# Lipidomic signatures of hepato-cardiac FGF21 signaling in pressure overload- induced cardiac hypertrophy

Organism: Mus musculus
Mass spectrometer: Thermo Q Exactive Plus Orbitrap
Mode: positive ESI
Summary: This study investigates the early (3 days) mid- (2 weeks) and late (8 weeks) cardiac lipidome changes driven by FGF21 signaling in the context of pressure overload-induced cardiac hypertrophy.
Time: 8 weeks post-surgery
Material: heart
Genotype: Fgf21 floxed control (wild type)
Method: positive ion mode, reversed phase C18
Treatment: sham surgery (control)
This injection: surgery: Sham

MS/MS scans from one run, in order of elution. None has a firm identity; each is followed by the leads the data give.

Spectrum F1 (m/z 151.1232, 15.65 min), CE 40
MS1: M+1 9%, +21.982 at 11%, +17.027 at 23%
strong (>30%): 151.1228 [C9H15N2+ (precursor)] 134.0966
medium (5-30%): 122.0968 95.0610 [C5H7N2+ (loss of C4H8)] 94.0658 [C6H8N+ (loss of C3H7N)] 136.0995 108.0814 [C7H10N+ (loss of C2H5N)] 109.0766 [C6H9N2+ (loss of C3H6)]
weak (<5%): 123.0921 [C7H11N2+ (loss of C2H4)] 110.0968 [C7H12N+ (loss of C2H3N)] 79.0550 [C6H7+ (loss of C3H8N2)] 107.0860 [C8H11+ (loss of CH4N2)] 82.0659 [C5H8N+ (loss of C4H7N)] 93.0706 [C7H9+ (loss of C2H6N2)] 91.0549 [C7H7+ (loss of C2H8N2)] 105.0704 [C8H9+ (loss of CH6N2)] 117.0702 96.0815 [C6H10N+ (loss of C3H5N)] 106.0657 [C7H8N+ (loss of C2H7N)] 70.0660 [C4H8N+ (loss of C5H7N)] 119.0732 81.0707 [C6H9+ (loss of C3H6N2)] 56.0511 67.0552 [C5H7+ (loss of C4H8N2)] 107.0740 109.1016 80.0503 120.0812 132.0808 83.0611 58.0667 93.0580 124.1124 124.0762 96.0688 115.0550
Ion C9H15N2+, likely [M+H]+ of C9H14N2; structure open. Confidence 0.74.

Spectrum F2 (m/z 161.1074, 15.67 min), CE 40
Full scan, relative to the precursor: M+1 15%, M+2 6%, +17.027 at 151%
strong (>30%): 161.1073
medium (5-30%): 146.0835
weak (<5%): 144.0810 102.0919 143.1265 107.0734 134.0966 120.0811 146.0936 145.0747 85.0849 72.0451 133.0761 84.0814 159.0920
Ion formula probably C10H13N2+. The call may need more than this one scan.

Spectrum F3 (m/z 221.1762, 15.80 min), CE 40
strong (>30%): 179.1177 163.1228 162.1152 [C10H14N2+•] 137.1074 [C8H13N2+ (loss of C4H8N2)] 95.0610 [C5H7N2+ (loss of C7H14N2)] 148.0870 [C8H10N3+ (loss of C4H11N)] 135.0918 161.1055 164.1070 [C8H12N4+•] 164.1186 [C9H14N3+ (loss of C3H7N)] 58.0661 [C3H8N+ (loss of C9H13N3)] 121.0890 [C8H11N+•]
medium (5-30%): 149.1072 148.0995 [C9H12N2+•] 70.0660 [C4H8N+ (loss of C8H13N3)] 84.0815 [C5H10N+ (loss of C7H11N3)] 163.0865 164.0943 178.1227 [C9H14N4+•] 120.0813 152.1071 [C7H12N4+•] 147.0918 [C9H11N2+ (loss of C3H10N2)] 122.0966 108.0813 [C7H10N+ (loss of C5H11N3)] 110.0969 [C7H12N+ (loss of C5H9N3)] 138.0919 150.1153 [C9H14N2+•] 122.0715 [C6H8N3+ (loss of C6H13N)] 134.0967 109.0766 [C6H9N2+ (loss of C6H12N2)] 138.1153 56.0504 [C3H6N+ (loss of C9H15N3)] 136.1123 [C9H14N+ (loss of C3H7N3)] 150.1027 [C8H12N3+ (loss of C4H9N)] 136.0759 [C6H8N4+•] 162.0930
Composition C12H21N4+; not identified further. This ion alone may not settle the call. Confidence 0.96. The spectrum may be mixed.

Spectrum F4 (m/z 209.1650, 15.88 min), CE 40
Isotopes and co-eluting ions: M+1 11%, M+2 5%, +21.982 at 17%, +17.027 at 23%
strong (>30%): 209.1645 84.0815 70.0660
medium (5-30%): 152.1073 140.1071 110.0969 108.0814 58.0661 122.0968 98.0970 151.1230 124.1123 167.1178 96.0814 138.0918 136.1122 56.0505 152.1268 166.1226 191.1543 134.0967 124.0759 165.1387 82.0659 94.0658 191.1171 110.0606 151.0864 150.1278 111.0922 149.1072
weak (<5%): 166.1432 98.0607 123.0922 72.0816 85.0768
Mass differences fit H2O to 191.1543, C3H6 to 167.1178. By mass alone: 138.0918 C8H12NO+, 124.1123 C8H14N+, 123.0922 C7H11N2+, 111.0922 C6H11N2+, 110.0969 C7H12N+, 110.0606 C6H8NO+, 108.0814 C7H10N+, 98.0970 C6H12N+, 98.0607 C5H8NO+, 96.0814 C6H10N+, 94.0658 C6H8N+, 85.0768 C4H9N2+, 84.0815 C5H10N+, 82.0659 C5H8N+, 72.0816 C4H10N+, 70.0660 C4H8N+. Commonly read as 84.0815 (lysine or pipecolate immonium), 70.0660 (proline immonium), though other structures fit.

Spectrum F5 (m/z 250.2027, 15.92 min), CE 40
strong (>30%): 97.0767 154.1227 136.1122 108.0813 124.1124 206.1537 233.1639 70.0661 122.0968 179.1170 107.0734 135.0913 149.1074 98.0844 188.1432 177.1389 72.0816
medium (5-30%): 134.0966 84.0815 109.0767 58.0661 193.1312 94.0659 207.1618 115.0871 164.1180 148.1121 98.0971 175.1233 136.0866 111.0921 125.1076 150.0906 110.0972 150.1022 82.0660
By mass alone: 125.1076 C7H13N2+, 111.0921 C6H11N2+, 109.0767 C6H9N2+, 97.0767 C5H9N2+, 72.0816 C4H10N+. The spectrum may be mixed.

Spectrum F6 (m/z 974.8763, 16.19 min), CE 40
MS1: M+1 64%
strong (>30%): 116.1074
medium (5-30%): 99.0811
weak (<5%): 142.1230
By mass alone: 116.1074 C6H14NO+, 99.0811 C6H11O+.

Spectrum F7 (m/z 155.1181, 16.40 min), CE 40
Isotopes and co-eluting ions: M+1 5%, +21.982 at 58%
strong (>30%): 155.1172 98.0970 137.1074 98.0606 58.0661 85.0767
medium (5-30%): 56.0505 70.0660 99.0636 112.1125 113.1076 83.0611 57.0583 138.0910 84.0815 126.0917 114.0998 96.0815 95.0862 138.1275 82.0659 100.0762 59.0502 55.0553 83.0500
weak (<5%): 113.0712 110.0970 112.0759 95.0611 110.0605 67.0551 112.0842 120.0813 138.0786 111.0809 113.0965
Formula candidates: C8H15N2O+, score 0.92. Under C8H15N2O+: fragment formulas: 137.1074 C8H13N2+, 126.0917 C7H12NO+, 113.1076 C6H13N2+, 113.0965 C7H13O+, 113.0712 C5H9N2O+, 112.1125 C7H14N+, 112.0759 C6H10NO+, 111.0809 C7H11O+, 110.0970 C7H12N+, 110.0605 C6H8NO+, 100.0762 C5H10NO+, 98.0970 C6H12N+, 98.0606 C5H8NO+, 96.0815 C6H10N+, 95.0862 C7H11+, 95.0611 C5H7N2+, 85.0767 C4H9N2+, 84.0815 C5H10N+, 83.0611 C4H7N2+, 83.0500 C5H7O+, 82.0659 C5H8N+, 70.0660 C4H8N+, 67.0551 C5H7+, 59.0502 C3H7O+, 58.0661 C3H8N+, 56.0505 C3H6N+, 55.0553 C4H7+. Mass differences fit NH3 to 138.0910, H2O to 137.1074, C2H2O to 113.1076, HNCO to 112.1125.

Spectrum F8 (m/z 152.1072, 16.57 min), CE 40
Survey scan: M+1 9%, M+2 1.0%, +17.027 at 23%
strong (>30%): 152.1071 [C9H14NO+ (precursor)]
medium (5-30%): 137.0837 [C8H11NO+•] 134.0966
weak (<5%): 124.1123 [C8H14N+ (loss of CO)] 124.0760 [C7H10NO+ (loss of C2H4)] 95.0610 110.0606 [C6H8NO+ (loss of C3H6)] 94.0658 [C6H8N+ (loss of C3H6O)] 82.0659 [C5H8N+ (loss of C4H6O)] 107.0862 [C8H11+ (loss of CH3NO)] 110.0969 [C7H12N+ (loss of C2H2O)] 58.0661 [C3H8N+ (loss of C6H6O)] 95.0498 [C6H7O+ (loss of C3H7N)] 67.0550 [C5H7+ (loss of C4H7NO)] 108.0814 [C7H10N+ (loss of C2H4O)] 55.0553 [C4H7+ (loss of C5H7NO)] 135.0917 96.0813 [C6H10N+ (loss of C3H4O)]
Ion C9H14NO+, likely [M+H]+ of C9H13NO; structure open. Confidence 0.86.

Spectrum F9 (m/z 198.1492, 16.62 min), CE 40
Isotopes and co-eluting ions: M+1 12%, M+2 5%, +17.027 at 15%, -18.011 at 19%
strong (>30%): 140.1071 [C8H14NO+ (loss of C3H6O)] 98.0970 [C6H12N+ (loss of C5H8O2)] 198.1490 [C11H20NO2+ (precursor)] 97.0654 [C6H9O+ (loss of C5H11NO)]
medium (5-30%): 58.0661 [C3H8N+ (loss of C8H12O2)] 102.0919 [C5H12NO+ (loss of C6H8O)] 141.0912 [C8H13O2+ (loss of C3H7N)] 122.0966 100.0762 [C5H10NO+ (loss of C6H10O)] 124.1123 [C8H14N+ (loss of C3H6O2)] 96.0814 [C6H10N+ (loss of C5H10O2)] 126.0916 [C7H12NO+ (loss of C4H8O)] 137.0962 [C9H13O+ (loss of C2H7NO)] 138.0915 [C8H12NO+ (loss of C3H8O)] 180.1385 [C11H18NO+ (loss of H2O)] 123.0807 [C8H11O+ (loss of C3H9NO)] 99.0811 [C6H11O+ (loss of C5H9NO)] 72.0816 [C4H10N+ (loss of C7H10O2)] 112.0761 [C6H10NO+ (loss of C5H10O)] 81.0706 [C6H9+ (loss of C5H11NO2)] 70.0660 [C4H8N+ (loss of C7H12O2)] 84.0814 [C5H10N+ (loss of C6H10O2)] 138.1279 [C9H16N+ (loss of C2H4O2)] 95.0862 [C7H11+ (loss of C4H9NO2)] 55.0552 [C4H7+ (loss of C7H13NO2)] 83.0497 [C5H7O+ (loss of C6H13NO)] 112.1125 [C7H14N+ (loss of C4H6O2)]
weak (<5%): 56.0505 [C3H6N+ (loss of C8H14O2)] 110.0970 [C7H12N+ (loss of C4H8O2)] 98.0605 [C5H8NO+ (loss of C6H12O)] 82.0660 [C5H8N+ (loss of C6H12O2)] 99.0918 79.0549 69.0707 180.1569 141.1142
Ion C11H20NO2+, likely [M+H]+ of C11H19NO2; structure open. Confidence 0.71.

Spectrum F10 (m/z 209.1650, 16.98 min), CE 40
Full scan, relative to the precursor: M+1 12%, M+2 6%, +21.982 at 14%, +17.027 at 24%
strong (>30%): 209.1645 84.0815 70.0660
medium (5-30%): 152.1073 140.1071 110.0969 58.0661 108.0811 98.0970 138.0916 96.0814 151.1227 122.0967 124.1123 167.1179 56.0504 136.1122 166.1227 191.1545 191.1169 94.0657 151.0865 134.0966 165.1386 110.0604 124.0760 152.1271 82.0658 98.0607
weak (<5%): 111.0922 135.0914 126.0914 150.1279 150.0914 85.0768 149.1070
Mass differences fit H2O to 191.1545, C3H6 to 167.1179, C3H9N to 150.0914. By mass alone: 124.1123 C8H14N+, 124.0760 C7H10NO+, 111.0922 C6H11N2+, 110.0969 C7H12N+, 110.0604 C6H8NO+, 108.0811 C7H10N+, 98.0970 C6H12N+, 98.0607 C5H8NO+, 96.0814 C6H10N+, 94.0657 C6H8N+, 85.0768 C4H9N2+, 84.0815 C5H10N+, 82.0658 C5H8N+, 70.0660 C4H8N+. Commonly read as 84.0815 (lysine or pipecolate immonium), 70.0660 (proline immonium), though other structures fit.

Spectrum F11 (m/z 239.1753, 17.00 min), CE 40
strong (>30%): 58.0661 [C3H8N+ (loss of C10H15NO2)] 182.1532 84.0815 [C5H10N+ (loss of C8H13NO2)]
medium (5-30%): 125.0964 [C8H13O+ (loss of C5H10N2O)] 70.0659 [C4H8N+ (loss of C9H15NO2)] 85.0767 [C4H9N2+ (loss of C9H14O2)] 179.1177 98.0970 [C6H12N+ (loss of C7H11NO2)] 139.1120 [C9H15O+ (loss of C4H8N2O)] 124.1123 [C8H14N+ (loss of C5H9NO2)] 56.0505 [C3H6N+ (loss of C10H17NO2)] 182.1376 72.0816 [C4H10N+ (loss of C9H13NO2)] 164.1434 [C11H18N+ (loss of C2H5NO2)] 167.1167 137.1072 [C8H13N2+ (loss of C5H10O2)] 171.1241 99.0923 [C5H11N2+ (loss of C8H12O2)] 138.1279 [C9H16N+ (loss of C4H7NO2)] 71.0499 [C4H7O+ (loss of C9H16N2O)] 122.0969 178.1591 [C12H20N+ (loss of CH3NO2)] 86.0972 [C5H12N+ (loss of C8H11NO2)] 83.0499 [C5H7O+ (loss of C8H16N2O)] 108.0813 [C7H10N+ (loss of C6H13NO2)] 113.1077 [C6H13N2+ (loss of C7H10O2)] 179.1544 [C11H19N2+ (loss of C2H4O2)] 121.1015 [C9H13+ (loss of C4H10N2O2)] 94.0657 [C6H8N+ (loss of C7H15NO2)] 222.1864 123.0922 [C7H11N2+ (loss of C6H12O2)] 96.0813 [C6H10N+ (loss of C7H13NO2)] 95.0860 [C7H11+ (loss of C6H12N2O2)] 140.1072 [C8H14NO+ (loss of C5H9NO)] 153.1020 97.0653 [C6H9O+ (loss of C7H14N2O)]
Ion formula probably C13H23N2O2+. This ion alone may not settle the call. Confidence 0.82. The spectrum may be mixed.

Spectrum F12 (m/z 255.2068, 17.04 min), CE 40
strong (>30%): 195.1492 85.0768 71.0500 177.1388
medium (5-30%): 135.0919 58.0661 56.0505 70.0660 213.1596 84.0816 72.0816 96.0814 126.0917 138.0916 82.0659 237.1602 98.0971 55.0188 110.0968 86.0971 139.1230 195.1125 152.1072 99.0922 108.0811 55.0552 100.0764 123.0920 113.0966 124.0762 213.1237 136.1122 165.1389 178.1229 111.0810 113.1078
By mass alone: 126.0917 C7H12NO+, 124.0762 C7H10NO+, 123.0920 C7H11N2+, 113.1078 C6H13N2+, 113.0966 C7H13O+, 111.0810 C7H11O+, 110.0968 C7H12N+, 108.0811 C7H10N+, 100.0764 C5H10NO+, 99.0922 C5H11N2+, 98.0971 C6H12N+, 96.0814 C6H10N+, 86.0971 C5H12N+, 85.0768 C4H9N2+, 84.0816 C5H10N+, 82.0659 C5H8N+, 72.0816 C4H10N+, 71.0500 C4H7O+, 70.0660 C4H8N+. Commonly read as 84.0816 (lysine or pipecolate immonium), 70.0660 (proline immonium), though other structures fit. The spectrum may be mixed.

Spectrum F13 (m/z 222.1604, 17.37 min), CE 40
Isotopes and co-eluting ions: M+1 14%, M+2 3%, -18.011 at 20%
strong (>30%): 222.1602 [C12H20N3O+ (precursor)]
medium (5-30%): 97.0767 [C5H9N2+ (loss of C7H11NO)] 108.0813 [C7H10N+ (loss of C5H10N2O)] 96.0814 [C6H10N+ (loss of C6H10N2O)] 126.0917 [C7H12NO+ (loss of C5H8N2)] 178.1228 [C11H16NO+ (loss of CH4N2)] 165.1387 [C10H17N2+ (loss of C2H3NO)] 98.0845
weak (<5%): 115.0871 [C5H11N2O+ (loss of C7H9N)] 138.0915 [C8H12NO+ (loss of C4H8N2)] 70.0660 [C4H8N+ (loss of C8H12N2O)] 85.0766 [C4H9N2+ (loss of C8H11NO)] 150.0915 [C9H12NO+ (loss of C3H8N2)] 94.0657 [C6H8N+ (loss of C6H12N2O)] 167.1180 [C9H15N2O+ (loss of C3H5N)] 205.1332 160.1122 [C11H14N+ (loss of CH6N2O)] 148.1123 [C10H14N+ (loss of C2H6N2O)] 165.1018 135.0917 93.0579 56.0504 [C3H6N+ (loss of C9H14N2O)] 57.0457 [C2H5N2+ (loss of C10H15NO)] 146.0966 [C10H12N+ (loss of C2H8N2O)] 122.0966 71.0499 [C4H7O+ (loss of C8H13N3)] 58.0660 [C3H8N+ (loss of C9H12N2O)] 164.1072 [C10H14NO+ (loss of C2H6N2)] 147.0917 [C9H11N2+ (loss of C3H9NO)] 187.1233 [C12H15N2+ (loss of H2O + NH3)] 204.1499 [C12H18N3+ (loss of H2O)] 177.1387 [C11H17N2+ (loss of CH3NO)] 124.1123 [C8H14N+ (loss of C4H6N2O)] 136.1124 [C9H14N+ (loss of C3H6N2O)] 124.0759 [C7H10NO+ (loss of C5H10N2)] 84.0814 [C5H10N+ (loss of C7H10N2O)]
Ion formula probably C12H20N3O+. Confidence 0.52.

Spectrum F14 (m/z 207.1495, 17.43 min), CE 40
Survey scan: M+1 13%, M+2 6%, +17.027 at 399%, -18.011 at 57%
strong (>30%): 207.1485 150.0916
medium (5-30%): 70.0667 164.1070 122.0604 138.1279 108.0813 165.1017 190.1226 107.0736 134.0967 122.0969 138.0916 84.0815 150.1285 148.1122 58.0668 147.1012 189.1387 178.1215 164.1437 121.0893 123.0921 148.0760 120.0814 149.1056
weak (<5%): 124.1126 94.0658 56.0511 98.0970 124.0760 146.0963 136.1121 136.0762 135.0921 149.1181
Mass differences fit NH3 to 190.1226, H2O to 189.1387, HNCO to 164.1437. By mass alone: 150.1285 C10H16N+, 136.0762 C8H10NO+, 124.1126 C8H14N+, 124.0760 C7H10NO+, 123.0921 C7H11N2+, 122.0604 C7H8NO+, 108.0813 C7H10N+, 98.0970 C6H12N+, 94.0658 C6H8N+, 84.0815 C5H10N+. Commonly read as 84.0815 (lysine or pipecolate immonium), though other structures fit.

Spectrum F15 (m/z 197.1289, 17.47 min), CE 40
strong (>30%): 140.1071 [C8H14NO+ (loss of C2H3NO)] 72.0816 [C4H10N+ (loss of C6H7NO2)] 197.1284 [C10H17N2O2+ (precursor)] 179.1543 70.0660 [C4H8N+ (loss of C6H9NO2)] 154.1227 [C9H16NO+ (loss of HNCO)] 110.0969 [C7H12N+ (loss of C3H5NO2)] 58.0661 [C3H8N+ (loss of C7H9NO2)] 84.0815 [C5H10N+ (loss of C5H7NO2)] 180.1384 99.0923 [C5H11N2+ (loss of C5H6O2)] 111.0809 [C7H11O+ (loss of C3H6N2O)] 136.1123 [C9H14N+ (loss of CH3NO2)] 126.0917 [C7H12NO+ (loss of C3H5NO)] 125.0965 [C8H13O+ (loss of C2H4N2O)]
medium (5-30%): 56.0505 [C3H6N+ (loss of C7H11NO2)] 110.0605 [C6H8NO+ (loss of C4H9NO)] 112.0762 [C6H10NO+ (loss of C4H7NO)] 124.1125 [C8H14N+ (loss of C2H3NO2)] 96.0814 [C6H10N+ (loss of C4H7NO2)] 108.0814 [C7H10N+ (loss of C3H7NO2)] 150.1280 180.1023 [C10H14NO2+ (loss of NH3)] 137.0960 [C9H13O+ (loss of CH4N2O)] 82.0658 [C5H8N+ (loss of C5H9NO2)] 122.0968 137.1074 [C8H13N2+ (loss of C2H4O2)] 155.0813 112.1125 [C7H14N+ (loss of C3H3NO2)] 109.1017 [C8H13+ (loss of C2H4N2O2)] 138.0917 [C8H12NO+ (loss of C2H5NO)] 179.1185 [C10H15N2O+ (loss of H2O)] 166.1228 142.1229 [C8H16NO+ (loss of C2HNO)] 165.1029 [C9H13N2O+ (loss of CH4O)] 95.0861 [C7H11+ (loss of C3H6N2O2)]
Ion C10H17N2O2+, likely [M+H]+ of C10H16N2O2; structure open. Confidence 0.82. The spectrum may be mixed.
